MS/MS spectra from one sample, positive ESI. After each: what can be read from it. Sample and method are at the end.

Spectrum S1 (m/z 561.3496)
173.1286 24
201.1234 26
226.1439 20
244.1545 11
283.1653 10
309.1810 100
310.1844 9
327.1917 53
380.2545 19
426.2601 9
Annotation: Tentative formulas, best first: C26H49N4O9+ (score 0.17, explains 100%). RT 4.3 min.

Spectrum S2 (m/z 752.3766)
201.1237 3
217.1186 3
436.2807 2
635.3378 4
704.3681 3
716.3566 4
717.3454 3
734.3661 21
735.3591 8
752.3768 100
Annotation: Neutral losses: H2O to 734.3661, 2 H2O to 716.3566. RT 4.1 min.

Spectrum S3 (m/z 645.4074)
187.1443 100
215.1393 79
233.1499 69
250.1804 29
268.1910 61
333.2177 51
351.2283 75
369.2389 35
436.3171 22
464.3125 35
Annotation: Unknown. RT 4.4 min.

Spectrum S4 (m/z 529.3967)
102.0915 9 C5H12NO+
119.1180 7 C5H15N2O+
165.1024 7 C9H13N2O+
201.1235 100
202.1270 8
219.1342 33 C9H19N2O4+
393.2751 21
411.2858 34 C22H39N2O5+ loss of C5H14N2O
511.3856 22 C27H51N4O5+ loss of H2O
529.3962 91 C27H53N4O6+ (precursor)
Annotation: Best ion formula, uncertain: C27H53N4O6+. Estimated probability 0.51. RT 4.2 min.

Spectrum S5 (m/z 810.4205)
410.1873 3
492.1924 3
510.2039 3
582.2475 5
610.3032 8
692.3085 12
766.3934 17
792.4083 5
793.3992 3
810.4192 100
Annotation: Neutral losses: H2O to 792.4083. RT 4.5 min.

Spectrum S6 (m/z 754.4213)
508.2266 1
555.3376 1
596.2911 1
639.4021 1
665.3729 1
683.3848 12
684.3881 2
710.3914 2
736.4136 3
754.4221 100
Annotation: Neutral losses: H2O to 736.4136. RT 4.4 min.

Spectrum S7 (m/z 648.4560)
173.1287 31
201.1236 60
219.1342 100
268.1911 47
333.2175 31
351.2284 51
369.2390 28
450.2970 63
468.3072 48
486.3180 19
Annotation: Not annotated. RT 4.5 min.

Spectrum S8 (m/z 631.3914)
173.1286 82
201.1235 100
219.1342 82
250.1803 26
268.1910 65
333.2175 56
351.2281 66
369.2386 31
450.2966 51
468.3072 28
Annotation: Tentative formulas, best first: C30H55N4O10+ (score 0.08, explains 97%). RT 4.1 min.

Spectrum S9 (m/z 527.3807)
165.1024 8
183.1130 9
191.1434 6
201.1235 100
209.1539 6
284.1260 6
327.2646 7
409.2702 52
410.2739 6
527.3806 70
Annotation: Fragments with one fitting formula: 165.1024 C9H13N2O+. Tentative formulas, best first: C27H51N4O6+ (score 0.25, explains 82%). RT 4.2 min.

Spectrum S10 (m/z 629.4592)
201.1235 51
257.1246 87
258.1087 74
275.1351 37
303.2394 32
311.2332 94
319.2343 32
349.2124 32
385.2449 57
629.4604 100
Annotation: Unassigned. RT 4.2 min.

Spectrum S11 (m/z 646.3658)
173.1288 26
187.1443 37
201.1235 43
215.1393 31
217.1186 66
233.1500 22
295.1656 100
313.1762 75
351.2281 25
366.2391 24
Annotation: Unknown. RT 4.5 min.

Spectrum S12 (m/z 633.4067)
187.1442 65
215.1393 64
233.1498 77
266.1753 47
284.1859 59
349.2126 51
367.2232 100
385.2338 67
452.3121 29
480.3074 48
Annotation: No confident match or formula. RT 4.1 min.

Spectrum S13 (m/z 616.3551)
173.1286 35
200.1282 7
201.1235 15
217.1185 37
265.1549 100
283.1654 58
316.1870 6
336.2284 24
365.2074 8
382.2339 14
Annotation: Not annotated. RT 4.5 min.

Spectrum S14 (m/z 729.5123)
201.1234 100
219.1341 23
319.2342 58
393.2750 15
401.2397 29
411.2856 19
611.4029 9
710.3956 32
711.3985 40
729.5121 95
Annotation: Not annotated. RT 4.3 min.

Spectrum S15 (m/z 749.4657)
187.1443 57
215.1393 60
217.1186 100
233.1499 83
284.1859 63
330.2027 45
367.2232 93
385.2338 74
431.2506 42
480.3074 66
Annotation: Unassigned. RT 4.4 min.

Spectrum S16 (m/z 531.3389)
173.1287 19 C8H17N2O2+
187.1442 13 C9H19N2O2+
201.1235 100
233.1499 12 C10H21N2O4+
265.1550 21 C14H21N2O3+
279.1706 45 C15H23N2O3+
283.1655 17 C14H23N2O4+
297.1811 30 C15H25N2O4+
313.2124 37 C16H29N2O4+
350.2441 19 C19H32N3O3+ loss of C6H15NO5
Annotation: Likely formula C25H46N4O8 ([M+H]+, ion C25H47N4O8+). Class: Fatty Acyls. This scan alone may not settle the call. Estimated probability 0.84. RT 4.5 min.

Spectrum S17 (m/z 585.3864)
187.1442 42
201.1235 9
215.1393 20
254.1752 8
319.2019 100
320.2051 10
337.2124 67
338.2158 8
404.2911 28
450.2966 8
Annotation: Tentative formulas, best first: C29H53N4O8+ (score 0.12, explains 100%). RT 4.3 min.

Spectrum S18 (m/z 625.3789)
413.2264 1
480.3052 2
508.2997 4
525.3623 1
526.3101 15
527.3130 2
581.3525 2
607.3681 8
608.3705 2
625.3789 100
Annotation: Neutral losses: H2O to 607.3681. Tentative formulas, best first: C40H50FN2O3+ (score 0.89, explains 90%); C31H53N4O9+ (score 0.10, explains 90%). If right, neutral C40H49FN2O3, [M+H]+. Assuming C40H50FN2O3+: assigned ions: 607.3681 C40H48FN2O2+, 581.3525 C38H46FN2O2+, 525.3623 C36H46FN2+, 480.3052 C34H39FN+, 413.2264 C29H30FO+. RT 4.3 min.

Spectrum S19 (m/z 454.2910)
135.1169 9 C10H15+
155.1179 5 C8H15N2O+
167.0817 35 C8H11N2O2+
173.1286 13 C8H17N2O2+
236.1647 15 C14H22NO2+
291.2076 6 C17H27N2O2+ loss of C6H13NO4
305.1865 10 C17H25N2O3+ loss of C6H15NO3
319.2020 100 C18H27N2O3+ loss of C5H13NO3
320.2055 10
337.2124 17 C18H29N2O4+ loss of C5H11NO2
Annotation: Best ion formula, uncertain: C23H40N3O6+. Estimated probability 0.87. RT 4.4 min.

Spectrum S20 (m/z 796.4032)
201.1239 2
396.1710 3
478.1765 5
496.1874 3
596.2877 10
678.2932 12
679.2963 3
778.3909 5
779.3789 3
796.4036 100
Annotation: Neutral losses: NH3 to 779.3789, H2O to 778.3909. RT 4.1 min.

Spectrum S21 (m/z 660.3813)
173.1287 37 C8H17N2O2+
201.1235 96
217.1186 100 C9H17N2O4+
226.1439 21 C12H20NO3+
299.1969 26 C15H27N2O4+
309.1812 94 C16H25N2O4+
327.1918 65 C16H27N2O5+
380.2552 25 C20H34N3O4+
408.2496 39 C21H34N3O5+
426.2598 32 C21H36N3O6+
Annotation: Likely formula C30H53N5O11 ([M+H]+, ion C30H54N5O11+). Estimated probability 0.74. RT 4.1 min.

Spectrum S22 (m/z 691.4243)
173.1286 39 C8H17N2O2+
201.1234 43
217.1185 93
219.1340 100 C9H19N2O4+
240.1595 38 C13H22NO3+
305.1861 37 C17H25N2O3+
323.1967 76
341.2073 43
422.2652 84 C22H36N3O5+
440.2757 56 C22H38N3O6+
Annotation: Best ion formula, uncertain: C31H59N6O11+. This ion alone may not settle the call. Estimated probability 0.83. RT 4.1 min.

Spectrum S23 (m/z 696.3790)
497.2946 1
581.3145 1 C26H46N4NaO9+ loss of C5H9NO2
581.3532 2
607.3317 1
608.3135 1 C28H47N3NaO10+ loss of C3H8N2O
625.3425 17
626.3461 3
652.3495 3 C29H51N5NaO10+ loss of C2H4O
678.3691 3 C31H53N5NaO10+ loss of H2O
696.3799 100 C31H55N5NaO11+ (precursor)
Annotation: Likely formula C31H55N5O11 ([M+Na]+, ion C31H55N5NaO11+). This ion alone may not settle the call. Estimated probability 0.81. RT 4.2 min.

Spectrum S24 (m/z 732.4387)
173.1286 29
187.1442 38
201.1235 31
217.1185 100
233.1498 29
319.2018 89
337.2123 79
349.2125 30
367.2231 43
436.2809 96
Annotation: No annotation. RT 4.3 min.

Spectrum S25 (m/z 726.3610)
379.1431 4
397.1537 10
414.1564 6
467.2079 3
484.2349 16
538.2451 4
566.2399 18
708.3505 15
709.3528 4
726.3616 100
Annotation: Neutral losses: H2O to 708.3505. Tentative formulas, best first: C43H52NO9+ (score 0.52, explains 92%); C38H52N3O11+ (score 0.22, explains 95%). If right, neutral C43H51NO9, [M+H]+. Assuming C43H52NO9+: assigned ions: 708.3505 C43H50NO8+, 566.2399 C31H36NO9+, 538.2451 C30H36NO8+, 484.2349 C27H34NO7+, 467.2079 C27H31O7+, 414.1564 C22H24NO7+. RT 4.1 min.

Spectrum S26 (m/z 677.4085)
173.1286 23 C8H17N2O2+
201.1235 20
217.1185 52
244.1545 15
309.1811 100
316.1869 15 C14H26N3O5+
327.1917 85
380.2546 17 C20H34N3O4+
408.2497 14 C21H34N3O5+
426.2602 37 C21H36N3O6+
Annotation: Best ion formula, uncertain: C30H57N6O11+. This ion alone may not settle the call. Estimated probability 0.75. RT 4.6 min.

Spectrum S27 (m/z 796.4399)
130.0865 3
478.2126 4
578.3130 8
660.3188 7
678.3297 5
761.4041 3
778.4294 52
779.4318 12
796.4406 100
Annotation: Neutral losses: H2O to 778.4294. Fragments with one fitting formula: 130.0865 C6H12NO2+. RT 4.3 min.

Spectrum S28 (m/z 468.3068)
155.1181 21 C8H15N2O+
167.0816 41 C8H11N2O2+
201.1233 23
240.1961 19 C14H26NO2+
250.1807 45 C15H24NO2+
268.1909 60 C15H26NO3+
333.2177 100 C19H29N2O3+ loss of C5H13NO3
334.2211 13
351.2276 25 C19H31N2O4+ loss of C5H11NO2
355.1833 23
Annotation: Best ion formula, uncertain: C24H42N3O6+. Estimated probability 0.60. RT 4.5 min.

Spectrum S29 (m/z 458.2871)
185.1287 38 C9H17N2O2+
198.1854 23 C12H24NO+
201.1235 20
215.2121 18 C12H27N2O+
243.1342 15 C11H19N2O4+
297.2176 100 C16H29N2O3+ loss of C6H11NO4
298.2211 41
323.1970 16 C17H27N2O4+ loss of C5H13NO3
341.2075 13 C17H29N2O5+ loss of C5H11NO2
422.2653 16 C22H36N3O5+ loss of 2 H2O
Annotation: Best ion formula, uncertain: C22H40N3O7+. This ion alone may not settle the call. Estimated probability 0.75. RT 4.2 min.

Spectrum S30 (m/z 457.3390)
159.0919 6 C10H11N2+
185.1286 28 C9H17N2O2+
186.1127 5 C9H16NO3+
198.1854 17 C12H24NO+
201.1235 5
215.2121 5 C12H27N2O+
243.1342 9 C11H19N2O4+
297.2176 100 C16H29N2O3+ loss of C7H16N2O2
298.2210 9
Annotation: Best ion formula, uncertain: C23H45N4O5+. Estimated probability 0.51. RT 4.2 min.

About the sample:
Organism or sample type: Streptomyces sp.
Mass spectrometer: Q Exactive
This injection: time: 14 days; method: C18 reversed phase, positive mode DDA, Q Exactive; extract: methanol; material: culture extract; medium: ISP-2 agar
Project: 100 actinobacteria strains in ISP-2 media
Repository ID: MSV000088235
